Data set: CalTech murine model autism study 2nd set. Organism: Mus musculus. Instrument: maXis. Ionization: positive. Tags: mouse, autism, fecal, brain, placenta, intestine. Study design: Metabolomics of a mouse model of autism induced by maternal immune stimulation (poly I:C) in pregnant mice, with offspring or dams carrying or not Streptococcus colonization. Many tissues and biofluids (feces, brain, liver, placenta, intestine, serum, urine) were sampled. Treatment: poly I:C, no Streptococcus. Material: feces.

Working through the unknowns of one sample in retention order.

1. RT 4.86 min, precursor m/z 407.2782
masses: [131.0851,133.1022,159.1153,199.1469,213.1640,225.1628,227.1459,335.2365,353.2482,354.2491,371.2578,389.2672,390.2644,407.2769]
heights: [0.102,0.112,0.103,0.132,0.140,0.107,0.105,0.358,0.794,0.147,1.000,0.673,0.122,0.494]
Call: Ion C24H39O5+, likely [M+H]+ of C24H38O5; structure open. A better scan would help confirm this. Confidence 0.71.
Peak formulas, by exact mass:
- 131.0851 C10H11+
- 159.1153 C12H15+
- 199.1469 C15H19+
- 335.2365 C24H31O+ loss of H8O4
- 371.2578 C24H35O3+ loss of 2 H2O
- 389.2672 C24H37O4+ loss of H2O
- 407.2769 C24H39O5+ precursor

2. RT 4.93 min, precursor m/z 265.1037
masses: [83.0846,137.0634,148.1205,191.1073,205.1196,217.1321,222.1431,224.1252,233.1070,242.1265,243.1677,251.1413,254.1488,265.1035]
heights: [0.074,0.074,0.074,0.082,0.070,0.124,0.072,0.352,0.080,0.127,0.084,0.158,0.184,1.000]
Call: Low-mass fragments fit 83.0846 C6H11+.

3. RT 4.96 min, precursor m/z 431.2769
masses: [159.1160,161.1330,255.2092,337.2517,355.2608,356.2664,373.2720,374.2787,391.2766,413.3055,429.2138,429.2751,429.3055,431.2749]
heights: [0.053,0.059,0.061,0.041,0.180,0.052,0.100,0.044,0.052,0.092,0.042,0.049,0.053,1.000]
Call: Tentative composition C26H39O5+. A better scan would help confirm this.

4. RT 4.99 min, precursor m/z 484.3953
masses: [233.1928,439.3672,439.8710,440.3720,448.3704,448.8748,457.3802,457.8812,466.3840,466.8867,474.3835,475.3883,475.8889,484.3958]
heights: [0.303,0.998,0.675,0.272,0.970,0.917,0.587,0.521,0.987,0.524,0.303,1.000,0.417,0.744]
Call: Neutral losses: H2O to 466.3840.

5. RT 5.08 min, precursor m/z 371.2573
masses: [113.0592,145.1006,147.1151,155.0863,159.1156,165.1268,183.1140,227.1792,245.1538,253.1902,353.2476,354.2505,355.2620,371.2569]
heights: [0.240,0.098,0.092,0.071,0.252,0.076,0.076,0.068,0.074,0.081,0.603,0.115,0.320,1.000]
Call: Composition C24H35O3+; not identified further.

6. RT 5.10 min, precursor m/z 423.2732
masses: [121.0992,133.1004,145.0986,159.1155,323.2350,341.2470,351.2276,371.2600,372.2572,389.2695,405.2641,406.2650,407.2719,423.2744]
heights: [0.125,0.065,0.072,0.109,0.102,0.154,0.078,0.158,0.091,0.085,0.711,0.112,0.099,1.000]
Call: Composition C24H39O6+; not identified further.

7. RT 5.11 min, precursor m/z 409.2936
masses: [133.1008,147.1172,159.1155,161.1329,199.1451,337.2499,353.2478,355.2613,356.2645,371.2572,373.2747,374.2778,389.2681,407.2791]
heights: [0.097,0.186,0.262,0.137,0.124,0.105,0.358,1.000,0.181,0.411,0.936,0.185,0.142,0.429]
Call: [M+H]+ of C24H40O5; probably Muricholic acid, CC(CCC(=O)O)C1CCC2C3C(O)C(O)C4CC(O)CCC4(C)C3CCC12C or a near isomer.

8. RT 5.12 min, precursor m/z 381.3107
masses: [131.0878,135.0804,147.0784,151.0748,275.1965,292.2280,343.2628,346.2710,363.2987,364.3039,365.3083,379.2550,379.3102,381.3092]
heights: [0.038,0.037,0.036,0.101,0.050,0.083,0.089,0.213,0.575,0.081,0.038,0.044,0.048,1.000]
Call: Tentative composition C22H41N2O3+. Confidence 0.89.
Peak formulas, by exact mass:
- 135.0804 C9H11O+
- 151.0748 C9H11O2+
- 346.2710 C22H36NO2+ loss of H2O + NH3
- 363.2987 C22H39N2O2+ loss of H2O
- 381.3092 C22H41N2O3+ precursor

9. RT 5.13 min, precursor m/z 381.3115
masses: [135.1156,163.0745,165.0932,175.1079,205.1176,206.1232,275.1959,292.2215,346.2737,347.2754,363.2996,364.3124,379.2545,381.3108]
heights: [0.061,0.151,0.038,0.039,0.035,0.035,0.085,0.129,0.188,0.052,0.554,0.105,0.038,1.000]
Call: Tentative composition C22H41N2O3+. A better scan would help confirm this. Confidence 0.76.
Peak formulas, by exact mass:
- 135.1156 C10H15+
- 163.0745 C10H11O2+
- 346.2737 C22H36NO2+ loss of H2O + NH3
- 363.2996 C22H39N2O2+ loss of H2O
- 381.3108 C22H41N2O3+ precursor

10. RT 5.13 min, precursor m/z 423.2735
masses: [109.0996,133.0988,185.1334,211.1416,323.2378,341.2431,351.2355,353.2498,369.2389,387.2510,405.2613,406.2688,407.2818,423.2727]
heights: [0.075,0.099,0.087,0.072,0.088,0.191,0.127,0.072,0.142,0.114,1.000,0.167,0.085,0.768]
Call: Ion C24H39O6+, likely [M+H]+ of C24H38O6; structure open. Confidence 0.80.
Peak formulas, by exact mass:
- 387.2510 C24H35O4+ loss of 2 H2O
- 405.2613 C24H37O5+ loss of H2O
- 406.2688 C24H38O5+•
- 423.2727 C24H39O6+ precursor

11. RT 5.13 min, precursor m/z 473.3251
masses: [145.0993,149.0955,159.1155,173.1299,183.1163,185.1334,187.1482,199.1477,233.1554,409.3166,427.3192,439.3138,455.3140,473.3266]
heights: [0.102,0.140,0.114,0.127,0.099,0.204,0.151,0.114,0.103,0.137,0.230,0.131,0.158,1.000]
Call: Composition C29H45O5+; not identified further.

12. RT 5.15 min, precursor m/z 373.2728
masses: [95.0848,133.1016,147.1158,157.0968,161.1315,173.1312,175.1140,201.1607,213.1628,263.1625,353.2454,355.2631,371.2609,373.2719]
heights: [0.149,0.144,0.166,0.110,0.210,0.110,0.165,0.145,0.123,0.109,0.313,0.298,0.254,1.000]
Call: Composition C24H37O3+; not identified further.

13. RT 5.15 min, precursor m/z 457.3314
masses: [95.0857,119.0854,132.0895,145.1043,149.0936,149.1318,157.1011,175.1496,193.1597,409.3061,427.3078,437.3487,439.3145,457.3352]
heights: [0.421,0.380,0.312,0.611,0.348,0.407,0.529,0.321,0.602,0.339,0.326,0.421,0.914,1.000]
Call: Low-mass fragments fit 149.1318 C11H17+, 119.0854 C9H11+, 95.0857 C7H11+.

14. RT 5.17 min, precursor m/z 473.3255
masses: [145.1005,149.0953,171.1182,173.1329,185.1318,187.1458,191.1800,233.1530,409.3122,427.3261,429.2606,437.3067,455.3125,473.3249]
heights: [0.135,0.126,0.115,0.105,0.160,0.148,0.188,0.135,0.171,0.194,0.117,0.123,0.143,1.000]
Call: Tentative composition C29H45O5+.

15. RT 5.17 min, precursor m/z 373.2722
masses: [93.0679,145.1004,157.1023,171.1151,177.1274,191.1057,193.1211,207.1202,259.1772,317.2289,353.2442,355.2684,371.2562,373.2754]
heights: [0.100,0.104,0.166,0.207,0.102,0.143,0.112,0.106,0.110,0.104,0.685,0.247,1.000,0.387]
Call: Tentative composition C24H37O3+.

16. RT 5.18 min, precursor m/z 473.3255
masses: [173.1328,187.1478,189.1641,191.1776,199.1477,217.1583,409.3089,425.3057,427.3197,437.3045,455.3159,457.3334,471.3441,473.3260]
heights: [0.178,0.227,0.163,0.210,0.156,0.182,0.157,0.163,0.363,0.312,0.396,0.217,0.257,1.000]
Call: Ion C29H45O5+, likely [M+H]+ of C29H44O5; structure open.

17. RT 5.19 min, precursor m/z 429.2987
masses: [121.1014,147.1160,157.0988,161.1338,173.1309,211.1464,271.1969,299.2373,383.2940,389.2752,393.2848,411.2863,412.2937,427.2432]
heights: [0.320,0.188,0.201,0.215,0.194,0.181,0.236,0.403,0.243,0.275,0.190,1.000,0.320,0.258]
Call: Neutral losses: H2O to 411.2863. Low-mass fragments fit 173.1309 C13H17+, 147.1160 C11H15+.

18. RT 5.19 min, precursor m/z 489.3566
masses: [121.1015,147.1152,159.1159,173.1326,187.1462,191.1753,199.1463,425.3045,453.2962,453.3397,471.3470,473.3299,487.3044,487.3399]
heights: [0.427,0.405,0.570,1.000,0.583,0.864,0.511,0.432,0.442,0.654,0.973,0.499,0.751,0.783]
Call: Composition C30H49O5+; not identified further.

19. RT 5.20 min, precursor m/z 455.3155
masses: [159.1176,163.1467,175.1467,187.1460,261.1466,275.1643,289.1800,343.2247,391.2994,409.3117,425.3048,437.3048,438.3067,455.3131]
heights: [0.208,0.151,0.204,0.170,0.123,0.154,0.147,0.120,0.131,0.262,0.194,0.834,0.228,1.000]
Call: Composition C29H43O4+; not identified further.

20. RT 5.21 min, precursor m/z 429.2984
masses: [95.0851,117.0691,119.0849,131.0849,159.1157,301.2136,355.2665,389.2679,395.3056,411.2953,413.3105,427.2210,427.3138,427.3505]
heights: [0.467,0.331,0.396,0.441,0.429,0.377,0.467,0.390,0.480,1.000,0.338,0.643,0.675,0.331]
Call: Tentative composition C27H41O4+.

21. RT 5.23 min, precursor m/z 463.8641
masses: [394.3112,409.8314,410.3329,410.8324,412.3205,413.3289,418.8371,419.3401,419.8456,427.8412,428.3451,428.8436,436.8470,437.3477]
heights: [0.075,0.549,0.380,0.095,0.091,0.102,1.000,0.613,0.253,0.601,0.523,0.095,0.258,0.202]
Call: Neutral losses: 2 H2O to 427.8412, 3 H2O to 409.8314.

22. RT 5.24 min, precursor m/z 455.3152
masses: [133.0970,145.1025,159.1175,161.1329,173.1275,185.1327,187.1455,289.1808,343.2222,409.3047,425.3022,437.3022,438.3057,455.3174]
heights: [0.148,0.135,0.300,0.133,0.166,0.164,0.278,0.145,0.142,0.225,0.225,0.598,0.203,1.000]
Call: Neutral losses: H2O to 437.3022. Low-mass fragments fit 173.1275 C8H17N2O2+, 133.0970 C5H13N2O2+.

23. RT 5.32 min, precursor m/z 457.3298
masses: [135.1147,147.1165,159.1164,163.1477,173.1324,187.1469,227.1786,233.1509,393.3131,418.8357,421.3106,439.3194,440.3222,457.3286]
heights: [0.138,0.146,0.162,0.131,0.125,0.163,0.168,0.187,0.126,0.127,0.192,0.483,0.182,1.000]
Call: Composition C29H45O4+; not identified further.

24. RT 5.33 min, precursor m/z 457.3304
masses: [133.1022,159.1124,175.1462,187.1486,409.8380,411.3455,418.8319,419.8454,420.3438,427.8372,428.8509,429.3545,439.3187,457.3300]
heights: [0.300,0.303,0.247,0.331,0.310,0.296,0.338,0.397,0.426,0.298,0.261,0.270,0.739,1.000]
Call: Composition C29H45O4+; not identified further. Some main peaks are unassigned, so the spectrum may be mixed.

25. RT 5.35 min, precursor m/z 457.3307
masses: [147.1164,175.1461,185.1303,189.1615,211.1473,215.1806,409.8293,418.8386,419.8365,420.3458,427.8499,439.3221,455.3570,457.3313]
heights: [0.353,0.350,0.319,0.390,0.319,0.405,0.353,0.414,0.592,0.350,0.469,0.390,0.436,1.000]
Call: Tentative composition C29H45O4+. Some main peaks are unassigned, so the spectrum may be mixed.

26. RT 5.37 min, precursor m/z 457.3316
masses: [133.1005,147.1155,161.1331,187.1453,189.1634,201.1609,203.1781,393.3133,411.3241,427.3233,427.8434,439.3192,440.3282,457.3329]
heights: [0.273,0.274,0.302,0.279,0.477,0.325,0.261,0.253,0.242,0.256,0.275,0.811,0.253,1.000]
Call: Neutral losses: H2O to 439.3192, CH2O2 to 411.3241. Low-mass fragments fit 147.1155 C11H15+, 133.1005 C10H13+.

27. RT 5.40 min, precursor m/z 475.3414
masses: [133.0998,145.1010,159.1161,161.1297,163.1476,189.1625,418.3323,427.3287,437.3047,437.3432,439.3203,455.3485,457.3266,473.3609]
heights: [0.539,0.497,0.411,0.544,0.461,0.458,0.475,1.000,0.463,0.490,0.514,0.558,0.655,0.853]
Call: Composition C29H47O5+; not identified further.

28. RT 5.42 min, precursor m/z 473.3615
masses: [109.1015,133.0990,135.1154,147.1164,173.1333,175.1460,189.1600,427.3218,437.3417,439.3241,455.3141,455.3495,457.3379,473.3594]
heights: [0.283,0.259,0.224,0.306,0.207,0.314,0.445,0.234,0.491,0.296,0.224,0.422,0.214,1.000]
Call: Composition C30H49O4+; not identified further.

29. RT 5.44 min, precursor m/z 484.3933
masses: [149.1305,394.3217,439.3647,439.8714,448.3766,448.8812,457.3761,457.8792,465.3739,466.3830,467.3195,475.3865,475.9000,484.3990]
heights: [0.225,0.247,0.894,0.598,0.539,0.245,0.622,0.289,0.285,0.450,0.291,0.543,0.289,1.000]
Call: Neutral losses: H2O to 466.3830.
